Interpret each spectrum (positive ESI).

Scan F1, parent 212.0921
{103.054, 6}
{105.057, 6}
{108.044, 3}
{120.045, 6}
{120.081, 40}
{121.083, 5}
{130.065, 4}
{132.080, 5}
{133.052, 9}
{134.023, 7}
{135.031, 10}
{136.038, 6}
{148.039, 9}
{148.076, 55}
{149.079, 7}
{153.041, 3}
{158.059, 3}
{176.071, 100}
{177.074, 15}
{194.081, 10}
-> Tentatively CC(O)CNc1c(O)cccc1C(=O)O or a related isomer (C10H13NO4, [M+H]+). Class: Benzene and substituted derivatives. RT = 0.6 min.
Fragment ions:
- 103.054 C8H7+
- 120.045 C7H6NO+ loss of C3H8O3
- 120.081 C8H10N+ loss of C2H4O4
- 132.080 C9H10N+ loss of CH4O4
- 134.023 C7H4NO2+ loss of C3H10O2
- 136.038 C7H6NO2+ loss of C3H8O2
- 148.039 C8H6NO2+ loss of C2H8O2
- 148.076 C9H10NO+ loss of CH2O2 + H2O
- 176.071 C10H10NO2+ loss of 2 H2O
- 194.081 C10H12NO3+ loss of H2O
Ranked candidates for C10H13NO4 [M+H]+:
- CC(O)CNc1cc(C(=O)O)ccc1O: 0.17
- CC(O)CNc1c(O)cccc1C(=O)O: 0.10
- CC(O)CNc1ccc(O)c(C(=O)O)c1 (in silico): 0.07
- other: 0.66

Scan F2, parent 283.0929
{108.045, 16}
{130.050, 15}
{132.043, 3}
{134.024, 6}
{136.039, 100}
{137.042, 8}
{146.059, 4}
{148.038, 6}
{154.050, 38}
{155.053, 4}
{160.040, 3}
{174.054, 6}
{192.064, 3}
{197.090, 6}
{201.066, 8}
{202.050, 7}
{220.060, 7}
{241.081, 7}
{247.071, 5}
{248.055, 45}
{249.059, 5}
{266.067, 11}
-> Tentatively NC(CCC(=O)Nc1ccc(O)c(C(=O)O)c1)C(=O)O (C12H14N2O6, [M+H]+). Class: Carboxylic acids and derivatives. RT = 0.6 min.
Fragment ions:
- 108.045 C6H6NO+
- 130.050 C5H8NO3+
- 134.024 C7H4NO2+
- 136.039 C7H6NO2+
- 146.059 C9H8NO+
- 148.038 C8H6NO2+
- 154.050 C7H8NO3+
- 174.054 C10H8NO2+
- 197.090 C9H13N2O3+ loss of C3H2O3
- 201.066 C11H9N2O2+ loss of CH6O4
- 202.050 C11H8NO3+ loss of CH7NO3
- 220.060 C11H10NO4+ loss of CH5NO2
- 241.081 C10H13N2O5+ loss of C2H2O
- 247.071 C12H11N2O4+ loss of 2 H2O
- 248.055 C12H10NO5+ loss of H2O + NH3
- 266.067 C12H12NO6+ loss of NH3
Ranked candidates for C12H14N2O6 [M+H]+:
- NC(CCC(=O)Nc1ccc(O)c(C(=O)O)c1)C(=O)O: 0.53
- Nc1ccc(O)c(C(=O)O)c1C(=O)CCC(N)C(=O)O: 0.04
- other: 0.43

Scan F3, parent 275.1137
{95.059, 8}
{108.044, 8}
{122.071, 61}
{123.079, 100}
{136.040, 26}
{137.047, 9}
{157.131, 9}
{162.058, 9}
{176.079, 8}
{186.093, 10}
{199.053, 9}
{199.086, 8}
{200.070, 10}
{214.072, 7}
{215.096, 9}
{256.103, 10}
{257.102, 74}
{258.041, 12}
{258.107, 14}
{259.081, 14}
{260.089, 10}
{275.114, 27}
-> Ion formula probably C13H15N4O3+. RT = 0.6 min.
Fragment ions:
- 95.059 C5H7N2+
- 108.044 C6H6NO+
- 122.071 C6H8N3+
- 136.040 C7H6NO2+
- 176.079 C9H10N3O+ loss of C4H5NO2
- 199.086 C12H11N2O+ loss of CH4N2O2
- 200.070 C12H10NO2+ loss of CH5N3O
- 257.102 C13H13N4O2+ loss of H2O
- 259.081 C12H11N4O3+ loss of CH4
- 275.114 C13H15N4O3+ precursor

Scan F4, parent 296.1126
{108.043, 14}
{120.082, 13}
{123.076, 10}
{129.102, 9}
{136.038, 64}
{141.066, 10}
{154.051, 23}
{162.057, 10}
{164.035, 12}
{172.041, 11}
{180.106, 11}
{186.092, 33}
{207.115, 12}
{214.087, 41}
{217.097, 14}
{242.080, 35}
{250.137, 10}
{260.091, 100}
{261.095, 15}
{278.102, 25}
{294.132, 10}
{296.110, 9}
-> Ion C14H18NO6+, likely [M+H]+ of C14H17NO6; structure open. RT = 0.7 min.
Fragment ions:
- 108.043 C6H6NO+
- 120.082 C8H10N+
- 136.038 C7H6NO2+
- 164.035 C8H6NO3+
- 186.092 C12H12NO+
- 214.087 C13H12NO2+ loss of CH6O4
- 242.080 C14H12NO3+ loss of 3 H2O
- 260.091 C14H14NO4+ loss of 2 H2O
- 278.102 C14H16NO5+ loss of H2O
- 296.110 C14H18NO6+ precursor

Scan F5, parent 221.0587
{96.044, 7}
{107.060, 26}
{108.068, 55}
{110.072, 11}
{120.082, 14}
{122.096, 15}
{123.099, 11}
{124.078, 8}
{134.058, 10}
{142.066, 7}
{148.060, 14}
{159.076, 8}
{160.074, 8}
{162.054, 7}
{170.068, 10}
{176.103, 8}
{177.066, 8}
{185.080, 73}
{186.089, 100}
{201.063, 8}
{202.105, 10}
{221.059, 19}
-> Ion formula probably C10H10ClN4+. RT = 0.7 min.
Fragment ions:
- 107.060 C6H7N2+
- 120.082 C8H10N+
- 185.080 C10H9N4+ loss of HCl
- 221.059 C10H10ClN4+ precursor

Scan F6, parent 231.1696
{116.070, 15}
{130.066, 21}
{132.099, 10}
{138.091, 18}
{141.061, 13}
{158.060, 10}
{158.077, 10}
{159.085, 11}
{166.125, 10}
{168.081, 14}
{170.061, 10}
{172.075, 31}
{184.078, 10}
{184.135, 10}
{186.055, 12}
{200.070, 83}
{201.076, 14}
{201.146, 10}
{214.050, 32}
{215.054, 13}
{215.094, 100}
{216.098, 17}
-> Ion formula probably C11H23N2O3+. A better scan would help confirm this. Much of the strong signal is not assigned to this ion. RT = 0.8 min

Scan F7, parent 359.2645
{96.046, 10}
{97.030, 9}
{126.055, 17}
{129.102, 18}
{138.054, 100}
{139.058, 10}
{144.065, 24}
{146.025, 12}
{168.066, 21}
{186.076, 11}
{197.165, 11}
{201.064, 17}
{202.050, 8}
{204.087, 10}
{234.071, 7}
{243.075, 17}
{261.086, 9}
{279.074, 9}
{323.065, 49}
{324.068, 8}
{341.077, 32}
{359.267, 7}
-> Small ions: 97.030 C5H5O2+, 96.046 C5H6NO+. Formula: undetermined. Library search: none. RT = 0.8 min

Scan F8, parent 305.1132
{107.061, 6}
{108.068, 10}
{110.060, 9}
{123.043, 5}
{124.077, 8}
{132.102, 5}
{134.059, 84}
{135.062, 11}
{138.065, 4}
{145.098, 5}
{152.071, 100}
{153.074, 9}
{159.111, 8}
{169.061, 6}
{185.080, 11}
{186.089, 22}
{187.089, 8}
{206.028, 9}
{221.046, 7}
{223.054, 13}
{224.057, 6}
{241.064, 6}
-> Ion C15H17N2O5+, likely [M+H]+ of C15H16N2O5; structure open. Class: Pyridines and derivatives. A better scan would help confirm this. RT = 0.8 min.
Fragment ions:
- 107.061 C6H7N2+
- 110.060 C6H8NO+
- 123.043 C7H7O2+
- 124.077 C7H10NO+
- 134.059 C8H8NO+
- 152.071 C8H10NO2+
- 169.061 C7H9N2O3+
- 185.080 C9H13O4+

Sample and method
Organism: Homo sapiens
Acquired on: maXis
Study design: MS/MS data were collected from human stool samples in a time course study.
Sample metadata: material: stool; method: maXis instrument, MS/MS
Data set: Human Stool Study from Human Stool
